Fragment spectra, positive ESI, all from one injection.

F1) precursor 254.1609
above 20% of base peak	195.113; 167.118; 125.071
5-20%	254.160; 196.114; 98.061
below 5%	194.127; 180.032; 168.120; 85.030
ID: Tentatively Verpacamide A, NC(N)=NCCCC1NC(=O)C2CCCN2C1=O or a related isomer (C11H19N5O2, [M+H]+). Class: Carboxylic acids and derivatives. Confidence 0.68. Eluted at 0.5 min.
Chance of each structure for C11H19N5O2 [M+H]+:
- 68% Verpacamide A, NC(N)=NCCCC1NC(=O)C2CCCN2C1=O
- 32% something else
Peaks:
- 125.071: C6H9N2O+
- 167.118: C9H15N2O+ (loss of C2H5N3O)
- 195.113: C10H15N2O2+ (loss of CH5N3)
- 254.160: C11H20N5O2+ precursor

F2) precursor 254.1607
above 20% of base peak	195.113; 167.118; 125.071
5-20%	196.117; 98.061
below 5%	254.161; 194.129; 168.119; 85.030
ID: Tentatively Verpacamide A, NC(N)=NCCCC1NC(=O)C2CCCN2C1=O or a related isomer (C11H19N5O2, [M+H]+). Class: Carboxylic acids and derivatives. Confidence 0.68. Eluted at 0.5 min.
Chance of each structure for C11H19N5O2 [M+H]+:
- 68% Verpacamide A, NC(N)=NCCCC1NC(=O)C2CCCN2C1=O
- 32% something else
Peaks:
- 98.061: C5H8NO+
- 125.071: C6H9N2O+
- 167.118: C9H15N2O+ (loss of C2H5N3O)
- 195.113: C10H15N2O2+ (loss of CH5N3)
- 254.161: C11H20N5O2+ precursor

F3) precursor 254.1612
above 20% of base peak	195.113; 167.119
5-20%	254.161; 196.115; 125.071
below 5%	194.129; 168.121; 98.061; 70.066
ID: Tentatively Verpacamide A, NC(N)=NCCCC1NC(=O)C2CCCN2C1=O or a related isomer (C11H19N5O2, [M+H]+). Class: Carboxylic acids and derivatives. Confidence 0.68. Eluted at 0.6 min.
Chance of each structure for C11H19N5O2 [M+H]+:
- 68% Verpacamide A, NC(N)=NCCCC1NC(=O)C2CCCN2C1=O
- 32% something else
Peaks:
- 98.061: C5H8NO+
- 125.071: C6H9N2O+
- 167.119: C9H15N2O+ (loss of C2H5N3O)
- 194.129: C10H16N3O+ (loss of CH4N2O)
- 195.113: C10H15N2O2+ (loss of CH5N3)
- 254.161: C11H20N5O2+ precursor

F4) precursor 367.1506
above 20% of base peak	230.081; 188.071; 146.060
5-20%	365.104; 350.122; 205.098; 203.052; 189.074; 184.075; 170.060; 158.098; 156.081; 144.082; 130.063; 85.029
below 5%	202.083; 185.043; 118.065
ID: Tentatively 1-beta-D-Glucopyranosyl-L-tryptophan, NC(Cc1cn(C2OC(CO)C(O)C(O)C2O)c2ccccc12)C(=O)O or a related isomer (C17H22N2O7, [M+H]+). Confidence 0.61. Eluted at 0.8 min.
Chance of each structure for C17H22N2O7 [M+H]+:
- 29% Tryptophan 2-C-mannoside, NC(Cc1c(C2OC(CO)C(O)C(O)C2O)[nH]c2ccccc12)C(=O)O
- 9% 1-beta-D-Glucopyranosyl-L-tryptophan, NC(Cc1cn(C2OC(CO)C(O)C(O)C2O)c2ccccc12)C(=O)O
- 4% NC(Cc1c[nH]c2ccccc12)C(=O)OC1C(O)OC(CO)C(O)C1O
- 58% something else
Peaks:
- 85.029: C4H5O2+
- 118.065: C8H8N+
- 144.082: C10H10N+
- 146.060: C9H8NO+
- 156.081: C11H10N+
- 170.060: C11H8NO+
- 184.075: C12H10NO+
- 188.071: C11H10NO2+
- 205.098: C11H13N2O2+
- 230.081: C13H12NO3+

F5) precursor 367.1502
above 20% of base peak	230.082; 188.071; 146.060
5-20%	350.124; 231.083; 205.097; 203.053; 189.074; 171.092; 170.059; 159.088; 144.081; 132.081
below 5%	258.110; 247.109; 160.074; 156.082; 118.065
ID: Tentatively 1-beta-D-Glucopyranosyl-L-tryptophan, NC(Cc1cn(C2OC(CO)C(O)C(O)C2O)c2ccccc12)C(=O)O or a related isomer (C17H22N2O7, [M+H]+). Confidence 0.62. Eluted at 0.8 min.
Chance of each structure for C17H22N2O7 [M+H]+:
- 29% Tryptophan 2-C-mannoside, NC(Cc1c(C2OC(CO)C(O)C(O)C2O)[nH]c2ccccc12)C(=O)O
- 9% 1-beta-D-Glucopyranosyl-L-tryptophan, NC(Cc1cn(C2OC(CO)C(O)C(O)C2O)c2ccccc12)C(=O)O
- 4% NC(Cc1c[nH]c2ccccc12)C(=O)OC1C(O)OC(CO)C(O)C1O
- 58% something else
Peaks:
- 118.065: C8H8N+
- 132.081: C9H10N+
- 144.081: C10H10N+
- 146.060: C9H8NO+
- 171.092: C11H11N2+
- 188.071: C11H10NO2+
- 205.097: C11H13N2O2+
- 230.082: C13H12NO3+
- 247.109: C13H15N2O3+
- 350.124: C17H20NO7+ (loss of NH3)

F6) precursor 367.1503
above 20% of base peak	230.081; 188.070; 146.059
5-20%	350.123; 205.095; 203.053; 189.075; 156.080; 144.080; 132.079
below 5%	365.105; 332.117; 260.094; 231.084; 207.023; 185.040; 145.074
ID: Tentatively 1-beta-D-Glucopyranosyl-L-tryptophan, NC(Cc1cn(C2OC(CO)C(O)C(O)C2O)c2ccccc12)C(=O)O or a related isomer (C17H22N2O7, [M+H]+). Confidence 0.61. Eluted at 0.9 min.
Chance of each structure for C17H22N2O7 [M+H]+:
- 29% Tryptophan 2-C-mannoside, NC(Cc1c(C2OC(CO)C(O)C(O)C2O)[nH]c2ccccc12)C(=O)O
- 9% 1-beta-D-Glucopyranosyl-L-tryptophan, NC(Cc1cn(C2OC(CO)C(O)C(O)C2O)c2ccccc12)C(=O)O
- 4% NC(Cc1c[nH]c2ccccc12)C(=O)OC1C(O)OC(CO)C(O)C1O
- 58% something else
Peaks:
- 144.080: C10H10N+
- 146.059: C9H8NO+
- 156.080: C11H10N+
- 185.040: C3H9N2O7+
- 188.070: C11H10NO2+
- 230.081: C13H12NO3+
- 350.123: C17H20NO7+ (loss of NH3)

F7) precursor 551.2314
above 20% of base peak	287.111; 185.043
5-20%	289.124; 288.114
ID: Tentative composition C22H40NaO14+. Confidence 0.70. Eluted at 2.9 min.
Peaks:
- 185.043: C6H10NaO5+
- 287.111: C11H20NaO7+
- 289.124: C20H17O2+

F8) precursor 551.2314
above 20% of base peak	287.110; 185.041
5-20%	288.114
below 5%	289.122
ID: Tentative composition C22H40NaO14+. Confidence 0.70. Eluted at 2.9 min.
Peaks:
- 287.110: C11H20NaO7+

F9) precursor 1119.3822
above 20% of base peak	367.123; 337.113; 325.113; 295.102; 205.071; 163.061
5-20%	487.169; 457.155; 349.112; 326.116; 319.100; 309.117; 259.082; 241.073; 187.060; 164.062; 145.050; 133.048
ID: Low-mass fragments fit 163.061 C6H11O5+, 145.050 C6H9O4+. Often a marker: 163.061 (hexose oxonium); isomers are possible. Eluted at 3.1 min.

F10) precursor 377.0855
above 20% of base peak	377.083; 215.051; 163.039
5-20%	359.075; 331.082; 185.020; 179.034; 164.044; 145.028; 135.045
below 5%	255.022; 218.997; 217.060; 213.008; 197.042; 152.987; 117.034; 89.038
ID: Tentatively Chlorogenic Acid, O=C(C=Cc1ccc(O)c(O)c1)OC1CC(O)(C(=O)O)CC(O)C1O (C16H18O9, [M+Na]+). Class: Organooxygen compounds. Confidence 0.64. Eluted at 3.2 min.
Chance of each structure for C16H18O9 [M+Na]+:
- 64% Chlorogenic Acid, O=C(C=Cc1ccc(O)c(O)c1)OC1CC(O)(C(=O)O)CC(O)C1O
- 5% Cryptochlorogenic acid, O=C(C=Cc1ccc(O)c(O)c1)OC1C(O)CC(O)(C(=O)O)CC1O
- 3% 1-Caffeoylquinic acid, O=C(C=Cc1ccc(O)c(O)c1)OC1(C(=O)O)CC(O)C(O)C(O)C1
- 28% something else
Peaks:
- 117.034: C8H5O+
- 135.045: C8H7O2+
- 145.028: C9H5O2+
- 163.039: C9H7O3+
- 179.034: C9H7O4+
- 185.020: C9H6NaO3+
- 197.042: C7H10NaO5+
- 359.075: C16H16NaO8+ (loss of H2O)
- 377.083: C16H18NaO9+ precursor

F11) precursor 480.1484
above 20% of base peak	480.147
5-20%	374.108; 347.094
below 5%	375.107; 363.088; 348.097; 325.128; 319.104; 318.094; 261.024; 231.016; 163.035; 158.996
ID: Ion formula C20H27NNaO11+; adduct and structure open. Eluted at 3.2 min.

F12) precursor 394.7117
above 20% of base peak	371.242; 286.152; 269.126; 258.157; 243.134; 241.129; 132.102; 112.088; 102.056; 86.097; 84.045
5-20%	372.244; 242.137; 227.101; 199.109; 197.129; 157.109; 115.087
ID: Low-mass fragments fit 157.109 C6H13N4O+, 132.102 C6H14NO2+, 115.087 C5H11N2O+, 86.097 C5H12N+, 84.045 C4H6NO+. Often a marker: 86.097 (leucine or isoleucine immonium), 84.045 (glutamate or glutamine fragment); isomers are possible. Eluted at 3.6 min.

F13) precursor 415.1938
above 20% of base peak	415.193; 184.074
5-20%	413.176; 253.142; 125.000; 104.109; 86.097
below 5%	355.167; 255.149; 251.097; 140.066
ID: Neutral losses: C6H10O5 to 253.142. Low-mass fragments fit 86.097 C5H12N+. Eluted at 3.8 min.

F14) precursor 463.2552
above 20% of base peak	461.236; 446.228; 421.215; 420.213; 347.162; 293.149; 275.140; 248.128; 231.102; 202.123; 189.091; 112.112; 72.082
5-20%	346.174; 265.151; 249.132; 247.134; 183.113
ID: Ion C23H35N4O6+, likely [M+H]+ of C23H34N4O6; structure open. Confidence 0.80. Eluted at 3.9 min.
Peaks:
- 112.112: C7H14N+
- 183.113: C9H15N2O2+
- 189.091: C12H13O2+
- 202.123: C13H16NO+
- 231.102: C14H15O3+
- 247.134: C15H19O3+
- 248.128: C14H18NO3+
- 265.151: C9H21N4O5+
- 275.140: C15H19N2O3+
- 347.162: C21H21N3O2+•
- 420.213: C21H30N3O6+ (loss of C2H5N)
- 446.228: C23H32N3O6+ (loss of NH3)

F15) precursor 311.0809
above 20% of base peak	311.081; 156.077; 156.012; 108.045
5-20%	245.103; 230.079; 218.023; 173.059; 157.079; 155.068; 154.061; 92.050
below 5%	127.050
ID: Likely Sulfadimethoxine, COc1cc(NS(=O)(=O)c2ccc(N)cc2)nc(OC)n1 (C12H14N4O4S, [M+H]+). Class: Benzene and substituted derivatives. Confidence 0.79. Eluted at 4.5 min.
Chance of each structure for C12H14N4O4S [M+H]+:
- 79% Sulfadimethoxine, COc1cc(NS(=O)(=O)c2ccc(N)cc2)nc(OC)n1
- 9% sulphamoprine, COc1cc(OC)nc(NS(=O)(=O)c2ccc(N)cc2)n1
- 5% Sulfadoxine, COc1ncnc(NS(=O)(=O)c2ccc(N)cc2)c1OC
- 7% something else
Peaks:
- 92.050: C6H6N+
- 108.045: C6H6NO+
- 127.050: C5H7N2O2+
- 154.061: C6H8N3O2+
- 156.012: C6H6NO2S+
- 156.077: C6H10N3O2+
- 218.023: C6H8N3O4S+ (loss of C6H7N)
- 245.103: C12H13N4O2+ (loss of H2O2S)
- 311.081: C12H15N4O4S+ precursor

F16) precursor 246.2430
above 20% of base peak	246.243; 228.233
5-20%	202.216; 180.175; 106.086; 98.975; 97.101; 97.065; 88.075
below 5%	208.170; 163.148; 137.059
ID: Ion C14H32NO2+, likely [M+H]+ of C14H31NO2; structure open. A better scan would help confirm this. Confidence 0.88. Eluted at 5.2 min.
Chance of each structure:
- 45% 2-[decyl(2-hydroxyethyl)amino]ethanol, CCCCCCCCCCN(CCO)CCO as [M+H]+
- 8% Myristic acid, CCCCCCCCCCCCCC(=O)O as [M+NH4]+
- 47% something else
Peaks:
- 88.075: C4H10NO+
- 97.065: C6H9O+
- 97.101: C7H13+
- 106.086: C4H12NO2+
- 180.175: C12H22N+ (loss of C2H10O2)
- 202.216: C12H28NO+ (loss of C2H4O)
- 228.233: C14H30NO+ (loss of H2O)
- 246.243: C14H32NO2+ precursor

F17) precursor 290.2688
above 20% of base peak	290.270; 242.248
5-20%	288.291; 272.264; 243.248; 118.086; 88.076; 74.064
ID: Ion C16H36NO3+, likely [M+H]+ of C16H35NO3; structure open. Class: Organonitrogen compounds. Confidence 0.81. Eluted at 6.0 min.
Chance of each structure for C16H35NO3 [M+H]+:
- 46% N,N-bis(2-hydroxyethyl)dodecan-1-amine oxide, CCCCCCCCCCCC[N+]([O-])(CCO)CCO
- 54% something else
Peaks:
- 88.076: C4H10NO+
- 118.086: C5H12NO2+
- 242.248: C15H32NO+ (loss of CH4O2)
- 290.270: C16H36NO3+ precursor

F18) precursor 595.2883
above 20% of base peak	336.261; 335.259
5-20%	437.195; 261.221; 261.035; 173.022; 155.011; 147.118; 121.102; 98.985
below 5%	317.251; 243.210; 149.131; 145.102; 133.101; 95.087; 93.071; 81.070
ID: Likely the lipid LPI 18:3 (C27H47O12P, [M+H]+). Confidence 0.77. Eluted at 6.4 min.
Peaks:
- 93.071: C7H9+
- 98.985: H4O4P+
- 121.102: C9H13+
- 133.101: C10H13+
- 145.102: C11H13+
- 147.118: C11H15+
- 155.011: C3H8O5P+
- 173.022: C3H10O6P+
- 335.259: C21H35O3+
- 437.195: C19H34O9P+

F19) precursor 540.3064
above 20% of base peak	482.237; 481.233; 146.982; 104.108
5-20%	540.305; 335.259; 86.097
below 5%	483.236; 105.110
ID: Ion C26H48NNaO7P+, likely [M+Na]+ of C26H48NO7P; structure open. Class: Glycerophospholipids. Confidence 0.97. Eluted at 6.6 min.
Peaks:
- 86.097: C5H12N+
- 104.108: C5H14NO+
- 146.982: C2H5NaO4P+
- 335.259: C21H35O3+
- 481.233: C23H39NaO7P+ (loss of C3H9N)
- 540.305: C26H48NNaO7P+ precursor

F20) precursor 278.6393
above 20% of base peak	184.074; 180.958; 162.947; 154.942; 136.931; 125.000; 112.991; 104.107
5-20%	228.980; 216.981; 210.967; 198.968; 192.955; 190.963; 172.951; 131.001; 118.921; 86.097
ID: Unknown. Eluted at 6.6 min.

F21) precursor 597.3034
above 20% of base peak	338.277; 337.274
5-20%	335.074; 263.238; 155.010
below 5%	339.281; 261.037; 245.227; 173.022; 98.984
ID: Tentatively the lipid LPI 18:2 (C27H49O12P, [M+H]+). Confidence 0.67. Eluted at 6.7 min.
Peaks:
- 155.010: C3H8O5P+
- 263.238: C18H31O+
- 335.074: C9H20O11P+
- 337.274: C21H37O3+

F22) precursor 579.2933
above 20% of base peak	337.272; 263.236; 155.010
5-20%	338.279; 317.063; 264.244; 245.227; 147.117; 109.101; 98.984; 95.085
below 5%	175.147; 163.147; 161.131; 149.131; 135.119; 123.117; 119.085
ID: Tentative composition C27H48O11P+. Confidence 0.80. Eluted at 6.7 min.
Peaks:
- 95.085: C7H11+
- 98.984: H4O4P+
- 109.101: C8H13+
- 119.085: C9H11+
- 123.117: C9H15+
- 147.117: C11H15+
- 155.010: C3H8O5P+
- 175.147: C13H19+
- 245.227: C18H29+
- 263.236: C18H31O+
- 317.063: C9H18O10P+

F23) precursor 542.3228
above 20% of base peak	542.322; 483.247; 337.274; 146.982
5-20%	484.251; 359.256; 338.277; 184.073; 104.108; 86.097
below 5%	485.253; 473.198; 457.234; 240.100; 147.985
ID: Ion C26H50NNaO7P+, likely [M+Na]+ of C26H50NO7P; structure open. Class: Glycerophospholipids. Confidence 1.00. Eluted at 6.8 min.
Peaks:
- 86.097: C5H12N+
- 104.108: C5H14NO+
- 146.982: C2H5NaO4P+
- 337.274: C21H37O3+
- 359.256: C21H36NaO3+
- 483.247: C23H41NaO7P+ (loss of C3H9N)
- 542.322: C26H50NNaO7P+ precursor

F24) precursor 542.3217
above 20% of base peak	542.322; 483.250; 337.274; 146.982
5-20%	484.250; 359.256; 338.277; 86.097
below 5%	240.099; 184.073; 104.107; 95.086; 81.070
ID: Ion C26H50NNaO7P+, likely [M+Na]+ of C26H50NO7P; structure open. Confidence 1.00. Eluted at 6.8 min.
Peaks:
- 86.097: C5H12N+
- 146.982: C2H5NaO4P+
- 337.274: C21H37O3+
- 359.256: C21H36NaO3+
- 483.250: C23H41NaO7P+ (loss of C3H9N)
- 542.322: C26H50NNaO7P+ precursor

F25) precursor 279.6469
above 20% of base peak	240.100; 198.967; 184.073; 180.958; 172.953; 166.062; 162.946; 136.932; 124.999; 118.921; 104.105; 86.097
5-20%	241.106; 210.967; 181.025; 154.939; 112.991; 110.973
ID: Likely inorganic or metal-containing ion. A better scan would help confirm this. Confidence 0.78. Eluted at 6.8 min.

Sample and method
Source given for the study: food metagenome
Acquired on: maXis
Preparation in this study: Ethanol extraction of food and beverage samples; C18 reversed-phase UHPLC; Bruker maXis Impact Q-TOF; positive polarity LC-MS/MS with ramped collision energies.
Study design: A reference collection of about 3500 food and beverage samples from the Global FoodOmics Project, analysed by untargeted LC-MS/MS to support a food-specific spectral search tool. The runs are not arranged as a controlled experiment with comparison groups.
This injection: method: C18 RP-UHPLC, Bruker maXis Impact Q-TOF, positive mode LC-MS/MS; extract: ethanol; material: food and beverage
Dataset: Global Foodomics dataset 3500
